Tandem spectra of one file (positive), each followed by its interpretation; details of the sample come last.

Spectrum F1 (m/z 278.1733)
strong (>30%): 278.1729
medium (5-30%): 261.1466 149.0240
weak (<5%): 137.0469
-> Tentative composition C14H25NNaO3+. A better scan would help confirm this. Elutes at 6.5 min.

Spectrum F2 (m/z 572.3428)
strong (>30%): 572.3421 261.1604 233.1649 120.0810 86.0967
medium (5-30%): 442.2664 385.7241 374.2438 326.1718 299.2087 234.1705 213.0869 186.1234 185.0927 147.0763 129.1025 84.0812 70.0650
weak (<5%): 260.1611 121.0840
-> By mass alone: 147.0763 C5H11N2O3+, 129.1025 C6H13N2O+, 120.0810 C8H10N+, 86.0967 C5H12N+, 84.0812 C5H10N+, 70.0650 C4H8N+. Possible markers: 120.0810 (phenylalanine immonium), 86.0967 (leucine or isoleucine immonium), 70.0650 (proline immonium). Formula: undetermined. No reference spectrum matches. Elutes at 6.7 min.

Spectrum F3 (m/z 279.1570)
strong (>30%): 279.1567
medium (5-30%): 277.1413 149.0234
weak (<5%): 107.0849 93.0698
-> Tentative composition C14H24NaO4+. Elutes at 6.9 min.

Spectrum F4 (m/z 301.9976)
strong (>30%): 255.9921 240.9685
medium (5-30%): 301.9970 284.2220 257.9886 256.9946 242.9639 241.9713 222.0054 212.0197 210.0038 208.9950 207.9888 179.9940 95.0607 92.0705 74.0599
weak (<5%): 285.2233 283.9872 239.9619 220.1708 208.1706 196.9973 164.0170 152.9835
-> Likely metal adduct ion. (p = 0.57). Elutes at 6.9 min.

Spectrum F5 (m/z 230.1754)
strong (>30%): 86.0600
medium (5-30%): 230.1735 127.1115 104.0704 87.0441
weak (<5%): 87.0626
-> Tentatively Gly-C10:0, CCCCCCCCCC(=O)NCC(=O)O or a related isomer (C12H23NO3, [M+H]+). Likely class: Carboxylic acids and derivatives. (p = 0.68). Elutes at 7.2 min.
Peak formulas, by exact mass: 230.1735 C12H24NO3+ (precursor); 127.1115 C8H15O+ (loss of C4H9NO2); 104.0704 C4H10NO2+ (loss of C8H14O); 87.0441 C4H7O2+ (loss of C8H17NO); 86.0600 C4H8NO+ (loss of C8H16O2)
Candidates for C12H23NO3 [M+H]+, with the chance of each: 0.23 GABA-C8:0, CCCCCCCC(=O)NCCCC(=O)O; 0.04 Gly-C10:0, CCCCCCCCCC(=O)NCC(=O)O; 0.73 not listed

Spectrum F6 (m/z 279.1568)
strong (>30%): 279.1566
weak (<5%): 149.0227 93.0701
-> The ion is C14H24NaO4+. A better scan would help confirm this. Elutes at 7.2 min.

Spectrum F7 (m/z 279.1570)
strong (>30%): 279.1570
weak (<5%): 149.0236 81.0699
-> Tentative composition C14H24NaO4+. A better scan would help confirm this. Elutes at 7.3 min.

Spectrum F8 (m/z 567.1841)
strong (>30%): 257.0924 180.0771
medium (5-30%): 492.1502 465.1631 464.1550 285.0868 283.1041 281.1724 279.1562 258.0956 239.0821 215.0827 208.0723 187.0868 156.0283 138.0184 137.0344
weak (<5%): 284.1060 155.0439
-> Tentative composition C26H27N6O9+. (p = 0.59). Elutes at 7.4 min.
Peak formulas, by exact mass: 492.1502 C24H22N5O7+ (loss of C2H5NO2); 464.1550 C23H22N5O6+ (loss of C3H5NO3); 285.0868 C15H13N2O4+; 283.1041 C11H15N4O5+; 279.1562 C12H19N6O2+; 257.0924 C14H13N2O3+; 239.0821 C14H11N2O2+; 208.0723 C9H10N3O3+; 187.0868 C11H11N2O+; 180.0771 C8H10N3O2+; 156.0283 C6H6NO4+; 138.0184 C6H4NO3+; 137.0344 C6H5N2O2+

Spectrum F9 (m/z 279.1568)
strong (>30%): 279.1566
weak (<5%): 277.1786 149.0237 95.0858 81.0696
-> Tentative composition C14H24NaO4+. Elutes at 7.4 min.

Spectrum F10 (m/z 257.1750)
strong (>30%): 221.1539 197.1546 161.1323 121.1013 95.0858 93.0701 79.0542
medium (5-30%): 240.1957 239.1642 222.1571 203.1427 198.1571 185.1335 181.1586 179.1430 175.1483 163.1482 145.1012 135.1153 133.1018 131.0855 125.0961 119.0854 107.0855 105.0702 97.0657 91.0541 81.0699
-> C14H25O4+; most likely C14H24O4 as [M+H]+. No structure assigned. (p = 0.77). Elutes at 7.4 min.
Peak formulas, by exact mass: 239.1642 C14H23O3+ (loss of H2O); 221.1539 C14H21O2+ (loss of 2 H2O); 203.1427 C14H19O+ (loss of 3 H2O); 197.1546 C12H21O2+ (loss of C2H4O2); 181.1586 C12H21O+ (loss of C2H4O3); 179.1430 C12H19O+ (loss of C2H6O3); 175.1483 C13H19+ (loss of CH6O4); 163.1482 C12H19+ (loss of C2H6O4); 161.1323 C12H17+ (loss of C2H8O4); 145.1012 C11H13+ (loss of C3H12O4); 133.1018 C10H13+ (loss of C4H12O4); 131.0855 C10H11+ (loss of C4H14O4); 125.0961 C8H13O+ (loss of C6H12O3); 121.1013 C9H13+ (loss of C5H12O4); 119.0854 C9H11+ (loss of C5H14O4); 107.0855 C8H11+ (loss of C6H14O4); 105.0702 C8H9+ (loss of C6H16O4); 97.0657 C6H9O+ (loss of C8H16O3); 95.0858 C7H11+ (loss of C7H14O4); 93.0701 C7H9+ (loss of C7H16O4); 91.0541 C7H7+ (loss of C7H18O4); 81.0699 C6H9+ (loss of C8H16O4); 79.0542 C6H7+ (loss of C8H18O4)

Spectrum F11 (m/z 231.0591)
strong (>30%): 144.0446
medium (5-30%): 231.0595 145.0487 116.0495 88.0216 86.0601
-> [M+H]+ of C12H10N2OS; best candidate, uncertain: 3-(4,5-dihydro-1,3-thiazole-2-carbonyl)-1H-indole, O=C(C1=NCCS1)c1c[nH]c2ccccc12. Likely class: Indoles and derivatives. (p = 0.56). Elutes at 7.5 min.
Peak formulas, by exact mass: 231.0595 C12H11N2OS+ (precursor); 144.0446 C9H6NO+ (loss of C3H5NS); 116.0495 C8H6N+ (loss of C4H5NOS); 88.0216 C3H6NS+ (loss of C9H5NO)
Candidates for C12H10N2OS [M+H]+, with the chance of each: 0.56 3-(4,5-dihydro-1,3-thiazole-2-carbonyl)-1H-indole, O=C(C1=NCCS1)c1c[nH]c2ccccc12; 0.44 not listed

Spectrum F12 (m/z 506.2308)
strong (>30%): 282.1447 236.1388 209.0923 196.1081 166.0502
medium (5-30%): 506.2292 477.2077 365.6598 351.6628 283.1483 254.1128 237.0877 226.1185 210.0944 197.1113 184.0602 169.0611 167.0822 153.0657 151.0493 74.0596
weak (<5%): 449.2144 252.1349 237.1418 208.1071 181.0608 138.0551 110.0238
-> By mass alone: 169.0611 C7H9N2O3+, 153.0657 C7H9N2O2+, 74.0596 C3H8NO+. Formula: undetermined. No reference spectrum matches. Elutes at 7.6 min.

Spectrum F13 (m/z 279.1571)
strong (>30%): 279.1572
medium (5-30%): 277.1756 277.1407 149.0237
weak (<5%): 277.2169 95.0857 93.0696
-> Tentative composition C14H24NaO4+. Elutes at 8.2 min.

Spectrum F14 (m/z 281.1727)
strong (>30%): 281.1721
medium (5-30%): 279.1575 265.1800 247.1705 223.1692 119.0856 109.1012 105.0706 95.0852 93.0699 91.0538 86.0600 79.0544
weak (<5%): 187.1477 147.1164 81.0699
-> C14H26NaO4+; most likely C14H26O4 as [M+Na]+. No structure assigned. A better scan would help confirm this. (p = 0.91). Elutes at 8.7 min.
Peak formulas, by exact mass: 281.1721 C14H26NaO4+ (precursor); 223.1692 C14H23O2+ (loss of H3NaO2); 187.1477 C14H19+ (loss of H7NaO4); 147.1164 C11H15+ (loss of C3H11NaO4); 119.0856 C9H11+ (loss of C5H15NaO4); 109.1012 C8H13+ (loss of C6H13NaO4); 105.0706 C8H9+ (loss of C6H17NaO4); 95.0852 C7H11+ (loss of C7H15NaO4); 93.0699 C7H9+ (loss of C7H17NaO4); 91.0538 C7H7+ (loss of C7H19NaO4); 81.0699 C6H9+; 79.0544 C6H7+
Candidates for C14H26O4 [M+Na]+, with the chance of each: 0.36 Tetradecanedioic acid, O=C(O)CCCCCCCCCCCCC(=O)O; 0.64 not listed

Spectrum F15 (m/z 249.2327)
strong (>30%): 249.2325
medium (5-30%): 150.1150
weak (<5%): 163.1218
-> C16H29N2+; most likely C16H28N2 as [M+H]+. No structure assigned. (p = 0.73). Elutes at 8.9 min.
Peak formulas, by exact mass: 249.2325 C16H29N2+ (precursor); 150.1150 C9H14N2+•

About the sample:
Organism or sample type: Burkholderia cenocepacia
Mass spectrometer: impact II
Sample: medium: synthetic CF sputum medium (SCFM2); genotype: wild type; method: positive mode, impact II; strain: K56-2
Data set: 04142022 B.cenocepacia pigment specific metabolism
